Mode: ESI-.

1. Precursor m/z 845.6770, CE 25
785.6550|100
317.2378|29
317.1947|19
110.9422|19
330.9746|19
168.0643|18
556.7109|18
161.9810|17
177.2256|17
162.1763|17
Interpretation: Tentatively the lipid SM 41:1;O2 (C46H93N2O6P, [M+HCOO]-). Elutes at 1138 s.

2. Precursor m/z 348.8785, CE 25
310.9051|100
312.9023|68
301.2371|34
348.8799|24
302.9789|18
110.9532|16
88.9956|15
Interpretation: Likely inorganic or metal-containing ion. Elutes at 1173 s.

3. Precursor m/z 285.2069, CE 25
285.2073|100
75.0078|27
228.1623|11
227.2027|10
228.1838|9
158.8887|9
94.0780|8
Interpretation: Tentative composition C16H29O4-. Elutes at 1136 s.

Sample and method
Species: Mus musculus
Mass spectrometer: Thermo Q Exactive Plus Orbitrap
Study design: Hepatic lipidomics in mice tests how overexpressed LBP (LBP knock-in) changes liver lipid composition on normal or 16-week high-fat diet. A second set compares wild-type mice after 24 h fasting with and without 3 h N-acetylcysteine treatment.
Genotype: wild type
Material: liver
Method: negative mode, reversed phase C18
Treatment: 24 h fasting then N-acetylcysteine
Time: 3 h NAC
Project: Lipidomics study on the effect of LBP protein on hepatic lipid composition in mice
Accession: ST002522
